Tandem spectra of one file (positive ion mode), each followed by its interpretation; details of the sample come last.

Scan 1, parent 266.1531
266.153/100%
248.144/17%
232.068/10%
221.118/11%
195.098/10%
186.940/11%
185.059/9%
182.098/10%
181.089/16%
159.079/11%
Tentative composition C18H20NO+. RT = 166 s

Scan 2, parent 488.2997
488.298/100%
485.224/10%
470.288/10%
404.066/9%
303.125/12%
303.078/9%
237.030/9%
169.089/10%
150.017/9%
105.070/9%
Tentative composition C26H43NNaO6+. This scan alone may not settle the call. RT = 178 s

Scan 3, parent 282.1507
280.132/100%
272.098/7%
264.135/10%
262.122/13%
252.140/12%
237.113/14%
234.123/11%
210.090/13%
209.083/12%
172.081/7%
Tentative composition C18H20NO2+. This scan alone may not settle the call. RT = 179 s

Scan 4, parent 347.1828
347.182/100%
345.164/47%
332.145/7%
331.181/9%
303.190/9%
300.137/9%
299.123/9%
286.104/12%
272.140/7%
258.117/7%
Tentative composition C20H27O5+. This scan alone may not settle the call. RT = 183 s

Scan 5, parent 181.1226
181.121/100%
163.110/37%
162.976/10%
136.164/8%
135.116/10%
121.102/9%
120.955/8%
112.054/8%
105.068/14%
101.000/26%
Composition C11H17O2+; not identified further. RT = 193 s

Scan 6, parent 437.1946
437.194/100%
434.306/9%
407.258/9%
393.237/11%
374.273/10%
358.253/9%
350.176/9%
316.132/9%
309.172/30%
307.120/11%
Tentative composition C24H30NaO6+. This ion alone may not settle the call. RT = 225 s

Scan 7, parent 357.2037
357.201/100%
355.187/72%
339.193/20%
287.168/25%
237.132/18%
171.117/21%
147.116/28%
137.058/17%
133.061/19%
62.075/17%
Tentative composition C20H30NaO4+. This ion alone may not settle the call. RT = 242 s

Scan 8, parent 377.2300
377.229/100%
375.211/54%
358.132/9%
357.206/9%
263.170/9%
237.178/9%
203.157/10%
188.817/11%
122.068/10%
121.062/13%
Tentative composition C20H34NaO5+. RT = 245 s

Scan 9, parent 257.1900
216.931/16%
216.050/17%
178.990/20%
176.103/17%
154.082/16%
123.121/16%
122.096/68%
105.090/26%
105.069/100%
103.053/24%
Tentative composition C18H25O+. This scan alone may not settle the call. Some main peaks are unassigned, so the spectrum may be mixed. RT = 288 s

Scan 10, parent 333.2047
333.202/32% [C18H30NaO4+ precursor]
287.161/16% [C16H24NaO3+ (loss of C2H6O)]
278.149/7%
247.161/12%
246.158/100%
245.151/4%
207.172/5%
207.098/32% [C10H16NaO3+]
206.124/8%
205.118/8% [C11H18NaO2+]
Tentative composition C18H30NaO4+. RT = 301 s.
Possible structures for C18H30O4 [M+Na]+ (probability): CCC(C)C(=O)CC=CCC1CC1CC(O)C(CC)C(=O)O: 6%; ketomycolic acid type-3 (XIII'), CCC(C)C(=O)CC1CC1CC=CCC(O)C(CC)C(=O)O: 5%; other: 89%

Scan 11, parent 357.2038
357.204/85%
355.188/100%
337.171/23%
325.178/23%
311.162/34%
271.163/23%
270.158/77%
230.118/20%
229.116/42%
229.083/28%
Tentative composition C20H30NaO4+. This scan alone may not settle the call. RT = 309 s

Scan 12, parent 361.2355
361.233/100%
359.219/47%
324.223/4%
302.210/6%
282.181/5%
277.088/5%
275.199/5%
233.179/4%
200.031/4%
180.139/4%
Tentative composition C20H34NaO4+. This scan alone may not settle the call. RT = 322 s

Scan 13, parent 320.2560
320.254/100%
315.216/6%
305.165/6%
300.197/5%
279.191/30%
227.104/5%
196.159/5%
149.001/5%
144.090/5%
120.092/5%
Tentative composition C20H34NO2+. This scan alone may not settle the call. RT = 331 s

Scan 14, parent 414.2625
414.259/100% [C25H36NO4+ precursor]
397.248/8%
396.249/26% [C25H34NO3+ (loss of H2O)]
382.235/11% [C24H32NO3+ (loss of CH4O)]
365.216/7%
364.224/24% [C24H30NO2+ (loss of CH6O2)]
301.172/8%
241.098/6%
240.099/49% [C15H14NO2+]
199.096/7% [C10H15O4+]
Likely formula C25H35NO4 ([M+H]+, ion C25H36NO4+). RT = 334 s.
Possible structures for C25H35NO4 [M+H]+ (probability): Dihydroetorphine, CCCC(C)(O)C1CC23CCC1(OC)C1Oc4c(O)ccc5c4C12CCN(C)C3C5: 46%; other: 54%

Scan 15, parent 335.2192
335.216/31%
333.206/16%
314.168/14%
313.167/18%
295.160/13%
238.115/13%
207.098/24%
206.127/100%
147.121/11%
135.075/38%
Tentative composition C18H32NaO4+. This scan alone may not settle the call. RT = 344 s

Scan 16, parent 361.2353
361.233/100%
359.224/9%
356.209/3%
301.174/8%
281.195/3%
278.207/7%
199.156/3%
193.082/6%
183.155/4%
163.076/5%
Tentative composition C22H33O4+. This scan alone may not settle the call. RT = 352 s

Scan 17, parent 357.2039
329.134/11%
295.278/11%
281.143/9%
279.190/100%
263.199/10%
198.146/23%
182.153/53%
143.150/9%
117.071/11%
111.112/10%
Tentative composition C20H30NaO4+. This scan alone may not settle the call. Some main peaks are unassigned, so the spectrum may be mixed. RT = 354 s

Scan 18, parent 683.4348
683.434/100% [C35H64NaO11+ precursor]
609.816/7%
400.307/7%
346.377/8%
325.210/6%
273.123/7%
241.127/7% [C9H21O7+]
213.056/8% [C13H9O3+]
126.986/8% [CH3O7+]
119.089/10%
Tentative composition C35H64NaO11+. This ion alone may not settle the call. RT = 370 s

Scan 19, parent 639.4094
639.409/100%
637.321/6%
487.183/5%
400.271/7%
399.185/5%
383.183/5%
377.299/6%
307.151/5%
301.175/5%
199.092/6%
Tentative composition C33H60NaO10+. This ion alone may not settle the call. RT = 374 s

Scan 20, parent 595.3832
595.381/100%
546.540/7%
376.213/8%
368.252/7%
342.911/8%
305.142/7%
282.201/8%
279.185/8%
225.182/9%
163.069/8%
Tentative composition C31H56NaO9+. This ion alone may not settle the call. RT = 376 s

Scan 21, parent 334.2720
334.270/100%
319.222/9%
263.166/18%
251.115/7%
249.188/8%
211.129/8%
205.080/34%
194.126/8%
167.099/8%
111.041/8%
Tentative composition C19H37NNaO2+. This ion alone may not settle the call. RT = 377 s

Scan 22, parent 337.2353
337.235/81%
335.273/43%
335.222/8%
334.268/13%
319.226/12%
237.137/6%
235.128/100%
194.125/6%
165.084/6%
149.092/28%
Tentative composition C20H33O4+. This scan alone may not settle the call. Some main peaks are unassigned, so the spectrum may be mixed. RT = 379 s

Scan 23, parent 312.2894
312.287/18% [C19H38NO2+ precursor]
281.267/24%
280.262/100% [C18H34NO+ (loss of CH4O)]
279.228/4%
235.128/4%
189.162/5%
158.968/4%
135.119/4%
135.066/4%
121.102/4% [C9H13+]
Tentative composition C19H38NO2+. RT = 380 s

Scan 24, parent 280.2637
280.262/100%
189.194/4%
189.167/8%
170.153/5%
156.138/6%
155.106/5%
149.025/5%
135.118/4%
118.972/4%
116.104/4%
Tentative composition C18H34NO+. RT = 381 s

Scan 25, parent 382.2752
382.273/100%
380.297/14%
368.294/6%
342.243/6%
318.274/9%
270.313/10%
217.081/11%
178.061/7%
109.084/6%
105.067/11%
Tentative composition C23H37NNaO2+. This ion alone may not settle the call. RT = 400 s

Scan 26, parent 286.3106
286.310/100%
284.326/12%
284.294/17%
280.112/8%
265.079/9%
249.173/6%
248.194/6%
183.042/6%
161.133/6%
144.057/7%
Tentative composition C18H40NO+. This scan alone may not settle the call. RT = 408 s

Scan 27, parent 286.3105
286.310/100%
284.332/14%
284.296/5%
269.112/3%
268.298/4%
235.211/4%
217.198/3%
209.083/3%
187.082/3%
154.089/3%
Tentative composition C18H40NO+. This scan alone may not settle the call. RT = 440 s

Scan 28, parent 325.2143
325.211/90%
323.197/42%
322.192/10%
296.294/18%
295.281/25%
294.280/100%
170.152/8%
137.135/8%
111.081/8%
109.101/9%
Composition C20H30NaO2+; not identified further. This ion alone may not settle the call. Some main peaks are unassigned, so the spectrum may be mixed. RT = 451 s

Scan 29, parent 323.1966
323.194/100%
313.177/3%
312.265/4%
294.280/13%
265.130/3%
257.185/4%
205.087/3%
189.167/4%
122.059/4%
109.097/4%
Tentative composition C20H28NaO2+. This ion alone may not settle the call. RT = 454 s

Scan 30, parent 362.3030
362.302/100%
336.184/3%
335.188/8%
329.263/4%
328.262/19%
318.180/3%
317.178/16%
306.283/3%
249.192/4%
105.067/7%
Tentative composition C23H40NO2+. This scan alone may not settle the call. RT = 454 s

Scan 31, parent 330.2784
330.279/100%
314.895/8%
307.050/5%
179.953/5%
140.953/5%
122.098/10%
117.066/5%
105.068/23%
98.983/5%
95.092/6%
Likely formula C22H35NO ([M+H]+, ion C22H36NO+). RT = 467 s

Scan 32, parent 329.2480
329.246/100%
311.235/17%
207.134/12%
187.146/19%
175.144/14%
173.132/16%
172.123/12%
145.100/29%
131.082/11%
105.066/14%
Composition C22H33O2+; not identified further. RT = 479 s

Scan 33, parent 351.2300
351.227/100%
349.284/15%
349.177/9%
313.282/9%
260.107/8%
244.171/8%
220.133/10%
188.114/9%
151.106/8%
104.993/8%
Composition C22H32NaO2+; not identified further. This ion alone may not settle the call. RT = 480 s

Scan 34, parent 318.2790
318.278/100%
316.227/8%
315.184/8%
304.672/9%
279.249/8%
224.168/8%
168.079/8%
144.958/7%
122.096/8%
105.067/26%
Tentative composition C21H36NO+. RT = 481 s

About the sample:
Sample origin: Cyanobacteria
Instrument: maXis
Preparation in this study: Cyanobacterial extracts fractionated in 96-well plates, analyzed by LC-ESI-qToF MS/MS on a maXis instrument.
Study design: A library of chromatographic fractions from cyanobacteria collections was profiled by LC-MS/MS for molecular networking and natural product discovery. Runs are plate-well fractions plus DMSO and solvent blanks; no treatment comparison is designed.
Sample: method: LC-ESI-qToF MS/MS, maXis
Dataset: Cyanobacteria
